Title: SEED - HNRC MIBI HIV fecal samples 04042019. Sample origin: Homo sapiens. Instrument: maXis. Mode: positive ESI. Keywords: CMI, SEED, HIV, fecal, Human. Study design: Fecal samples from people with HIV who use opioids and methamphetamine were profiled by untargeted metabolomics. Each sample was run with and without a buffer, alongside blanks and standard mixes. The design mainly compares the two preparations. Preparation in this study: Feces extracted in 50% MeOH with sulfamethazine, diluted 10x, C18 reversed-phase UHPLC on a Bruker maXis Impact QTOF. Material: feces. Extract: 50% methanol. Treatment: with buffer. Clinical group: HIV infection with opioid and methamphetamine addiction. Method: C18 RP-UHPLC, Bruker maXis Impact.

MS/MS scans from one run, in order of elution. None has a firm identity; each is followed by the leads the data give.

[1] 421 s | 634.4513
89.0607   57 C4H9O2+
121.0663   24
133.0865   74 C6H13O3+
147.0804   24 C10H11O+
165.0910   33 C10H13O2+
177.1128   41 C8H17O4+
247.2050   78
291.2320   100 C19H31O2+
617.4236   35
634.4499   25 precursor
Call: [M+NH4]+ of C33H60O10; best candidate, uncertain: Nonoxynol-9, CCCCCCCCCc1ccc(OCCOCCOCCOCCOCCOCCOCCOCCOCCO)cc1.
Ranked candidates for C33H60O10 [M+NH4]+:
0.53 Nonoxynol-9, CCCCCCCCCc1ccc(OCCOCCOCCOCCOCCOCCOCCOCCOCCO)cc1
0.07 CCC(C)CCC(CC)c1ccc(OCCOCCOCCOCCOCCOCCOCCOCCOCCO)cc1
0.06 CCC(C)CC(C)(CC)c1ccc(OCCOCCOCCOCCOCCOCCOCCOCCOCCO)cc1
0.05 CCCCCCC(C)(C)c1ccc(OCCOCCOCCOCCOCCOCCOCCOCCOCCO)cc1
0.29 something else

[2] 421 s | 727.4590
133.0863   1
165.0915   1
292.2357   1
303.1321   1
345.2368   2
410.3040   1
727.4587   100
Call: Ion formula probably C37H68NaO12+. This scan alone may not settle the call.

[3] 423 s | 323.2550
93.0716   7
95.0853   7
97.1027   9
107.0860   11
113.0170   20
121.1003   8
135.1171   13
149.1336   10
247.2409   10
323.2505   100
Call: Fragments with one fitting formula: 107.0860 C8H11+, 95.0853 C7H11+.

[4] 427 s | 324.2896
67.0564   24
81.0717   62
93.0715   41
95.0860   100 C7H11+
107.0865   54 C8H11+
109.1012   79 C8H13+
121.1013   38 C9H13+
123.1165   25 C9H15+
186.2223   78 C12H28N+
306.2790   75 C20H36NO+ (H2O lost)
Call: Likely the lipid NAE 18:2 (C20H37NO2, [M+H]+).

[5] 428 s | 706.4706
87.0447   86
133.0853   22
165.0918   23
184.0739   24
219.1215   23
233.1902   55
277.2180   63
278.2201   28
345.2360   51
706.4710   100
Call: Fragments with one fitting formula: 87.0447 C4H7O2+.

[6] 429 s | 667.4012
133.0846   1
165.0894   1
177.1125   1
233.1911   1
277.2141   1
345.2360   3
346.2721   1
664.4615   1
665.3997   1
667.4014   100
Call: Ion formula C34H60NaO11+; adduct and structure open. This ion alone may not settle the call.

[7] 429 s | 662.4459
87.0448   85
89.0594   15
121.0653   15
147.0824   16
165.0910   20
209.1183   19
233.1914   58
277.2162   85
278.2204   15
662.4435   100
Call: Fragments with one fitting formula: 121.0653 C8H9O+, 89.0594 C4H9O2+, 87.0448 C4H7O2+. Possible markers: 89.0594 (polyethylene glycol unit).

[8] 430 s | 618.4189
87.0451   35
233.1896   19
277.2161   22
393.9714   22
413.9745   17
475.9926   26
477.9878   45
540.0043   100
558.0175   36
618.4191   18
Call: Ion formula C32H60NO10+; adduct and structure open. Much of the strong signal is not assigned to this ion.

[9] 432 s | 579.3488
89.0598   1 C4H9O2+
133.0868   2 C6H13O3+
165.0897   1 C8H14NaO2+
233.1893   1 C14H26NaO+
277.2137   1 C16H30NaO2+
520.3397   1
576.3971   1
577.3971   1
579.3489   100 precursor
Call: Likely formula C30H52O9 ([M+Na]+, ion C30H52NaO9+). This ion alone may not settle the call.

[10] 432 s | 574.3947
87.0454   100
89.0610   17 C4H9O2+
121.0654   24 C8H9O+
133.0872   24 C6H13O3+
165.0929   25
219.1230   13 C10H19O5+
233.1900   64 C16H25O+
234.1934   16
277.2170   61 C18H29O2+
574.3900   40
Call: Ion formula probably C30H56NO9+. This scan alone may not settle the call.

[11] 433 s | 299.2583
71.0872   27
79.0551   34 C6H7+
81.0709   88 C6H9+
91.0552   26 C7H7+
95.0867   62 C7H11+
97.1020   28 C7H13+
109.1010   46 C8H13+
123.1176   57 C9H15+
133.1007   28 C10H13+
141.1280   100 C9H17O+
Call: [M+H]+ of C18H34O3; best candidate, uncertain: 10-Oxooctadecanoic acid, CCCCCCCCC(=O)CCCCCCCCC(=O)O.
Ranked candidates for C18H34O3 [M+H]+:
0.65 10-Oxooctadecanoic acid, CCCCCCCCC(=O)CCCCCCCCC(=O)O
0.35 something else

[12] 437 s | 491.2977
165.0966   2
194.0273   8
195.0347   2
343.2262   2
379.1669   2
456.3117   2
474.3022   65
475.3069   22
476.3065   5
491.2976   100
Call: Ion formula probably C26H44NaO7+. This scan alone may not settle the call.

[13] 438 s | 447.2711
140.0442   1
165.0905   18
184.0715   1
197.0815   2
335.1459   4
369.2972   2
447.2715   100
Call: Ion formula probably C24H40NaO6+. This scan alone may not settle the call.

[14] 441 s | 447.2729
163.1133   10 C11H15O+
165.0923   28 C10H13O2+
447.2710   100 precursor
Call: Ion formula probably C24H40NaO6+. This scan alone may not settle the call.

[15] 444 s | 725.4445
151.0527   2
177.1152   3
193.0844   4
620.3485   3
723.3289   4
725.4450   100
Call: Ion formula C37H66NaO12+; adduct and structure open. This ion alone may not settle the call.

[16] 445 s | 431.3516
85.0317   3
111.0845   3
151.0756   100 C9H11O2+
152.0793   13
177.0917   5 C11H13O2+
191.1075   11 C12H15O2+
217.1213   4
221.1145   7
311.2953   3
431.3474   4
Call: Likely formula C28H46O3 ([M+H]+, ion C28H47O3+).
Ranked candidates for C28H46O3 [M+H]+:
0.08 Cc1c(O)cc2c(c1C)OC(C)(C(=O)CCC(C)CCCC(C)CCCC(C)C)CC2 (in silico)
0.04 Cc1c(O)cc2c(c1C)OC(C)(CCCC(C)CCCC(C)CCCC(C)C)CC2=O
0.88 something else

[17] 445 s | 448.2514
152.0758   3
194.0271   42 C9H8NO2S+
195.0347   6
317.2043   3
402.2430   4
430.2408   94 C25H36NO3S+ (H2O lost)
431.2426   36
432.2468   8
433.2475   3
448.2515   100 precursor
Call: Ion formula probably C25H38NO4S+.

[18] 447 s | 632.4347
101.0608   100 C5H9O2+
102.0634   17
121.0659   10 C8H9O+
133.0882   11
177.1282   8 C12H17O+
233.1890   15
277.2162   23 C18H29O2+
289.2493   6
321.2417   6
632.4347   30 precursor
Call: [M+NH4]+ of C33H58O10; a weak lead is CCCCCCCCc1ccc(OCCOCCOCCOCCOCCOCCOCCOCCC(=O)OCC)cc1 or something close to it.
Ranked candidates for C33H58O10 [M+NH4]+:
0.08 CCC(=O)OCCOCCOCCOCCOCCOCCOCCOCCOc1ccc(C(C)(C)CC(C)(C)C)cc1 (in silico)
0.03 CCCCCCCCc1ccc(OCCOCCOCCOCCOCCOCCOCCOCCC(=O)OCC)cc1
0.89 something else

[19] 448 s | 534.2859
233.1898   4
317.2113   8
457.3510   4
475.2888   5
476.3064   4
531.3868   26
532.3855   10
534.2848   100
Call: Ion formula probably C27H45NNaO6S+. This scan alone may not settle the call.

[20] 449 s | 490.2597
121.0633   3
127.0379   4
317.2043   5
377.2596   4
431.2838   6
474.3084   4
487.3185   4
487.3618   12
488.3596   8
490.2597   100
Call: Ion formula probably C25H41NNaO5S+. This ion alone may not settle the call.

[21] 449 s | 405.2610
151.0763   34 C9H11O2+
293.1461   4
405.2619   100 precursor
Call: Ion formula probably C22H38NaO5+. This scan alone may not settle the call.
Ranked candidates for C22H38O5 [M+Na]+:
0.17 misoprostol, CCCCC(C)(O)CC=CC1C(O)CC(=O)C1CCCCCCC(=O)OC
0.03 4-(12-hydroxyoctadec-9-enoxy)-4-oxobut-2-enoic acid, CCCCCCC(O)CC=CCCCCCCCCOC(=O)C=CC(=O)O
0.80 something else

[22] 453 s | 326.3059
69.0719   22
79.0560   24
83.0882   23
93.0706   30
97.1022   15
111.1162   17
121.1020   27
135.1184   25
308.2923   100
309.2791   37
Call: Ion formula C20H40NO2+; adduct and structure open.

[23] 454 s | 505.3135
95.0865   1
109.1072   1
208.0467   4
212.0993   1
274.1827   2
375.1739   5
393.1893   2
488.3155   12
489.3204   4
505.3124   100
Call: Ion formula probably C27H46NaO7+. This ion alone may not settle the call.

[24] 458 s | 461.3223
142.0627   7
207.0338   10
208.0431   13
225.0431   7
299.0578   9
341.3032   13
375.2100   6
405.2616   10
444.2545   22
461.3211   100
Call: Mass differences fit C4H8 to 405.2616.

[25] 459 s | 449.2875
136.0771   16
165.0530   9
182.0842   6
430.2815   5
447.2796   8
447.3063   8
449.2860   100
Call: Ion formula probably C24H42NaO6+. This ion alone may not settle the call.

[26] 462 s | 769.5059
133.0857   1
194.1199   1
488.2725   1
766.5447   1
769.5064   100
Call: Ion formula C40H74NaO12+; adduct and structure open. This ion alone may not settle the call.

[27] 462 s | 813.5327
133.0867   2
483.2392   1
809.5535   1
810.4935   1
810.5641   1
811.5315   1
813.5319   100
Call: Ion formula C42H78NaO13+; adduct and structure open. This ion alone may not settle the call.

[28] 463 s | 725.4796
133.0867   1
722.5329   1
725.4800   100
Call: Likely formula C38H70O11 ([M+Na]+, ion C38H70NaO11+). Class: Benzene and substituted derivatives. This ion alone may not settle the call.

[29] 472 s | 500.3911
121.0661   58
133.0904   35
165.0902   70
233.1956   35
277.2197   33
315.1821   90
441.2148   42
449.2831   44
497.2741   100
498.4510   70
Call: Ion formula probably C28H54NO6+. This scan alone may not settle the call.

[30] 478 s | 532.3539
120.9666   65
147.1156   4
161.1339   3
164.0096   100 C2H8NNaO4P+
165.0137   6
182.0206   2
369.3528   3
370.3539   2
532.3512   3 precursor
Call: [M+Na]+ of C29H52NO4P; a weak lead is CC(C)CCCC(C)C1CCC2C3CC=C4CC(OP(=O)(O)OCCN)CCC4(C)C3CCC12C or something close to it. Class: Steroids and steroid derivatives.
Ranked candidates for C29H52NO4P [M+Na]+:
0.25 CC(C)CCCC(C)C1CCC2C3CC=C4CC(OP(=O)(O)OCCN)CCC4(C)C3CCC12C
0.75 something else

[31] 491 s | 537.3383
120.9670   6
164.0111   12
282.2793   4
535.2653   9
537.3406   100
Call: Reads as siloxane background ion. This scan alone may not settle the call.

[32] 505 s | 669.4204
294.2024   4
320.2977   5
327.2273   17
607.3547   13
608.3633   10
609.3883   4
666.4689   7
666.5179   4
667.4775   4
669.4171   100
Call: Ion formula probably C34H62NaO11+. This ion alone may not settle the call.

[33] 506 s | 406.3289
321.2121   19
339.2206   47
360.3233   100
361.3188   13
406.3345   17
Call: Ion formula probably C25H44NO3+. This scan alone may not settle the call.

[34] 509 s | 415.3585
95.0882   3
123.0808   2
151.0759   100 C9H11O2+
152.0802   11
177.0919   8 C11H13O2+
191.1066   24 C12H15O2+
192.1084   4
205.1214   8
Call: Likely formula C28H46O2 ([M+H]+, ion C28H47O2+). Class: Prenol lipids.
Ranked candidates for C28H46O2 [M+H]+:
0.28 CC(C)=CCCC(C)CCCC(C)CCCC1(C)CCc2cc(O)c(C)c(C)c2O1
0.13 CC(C)=CCCC(C)CCCC(C)CCCC1(C)CCc2c(C)c(O)cc(C)c2O1
0.59 something else
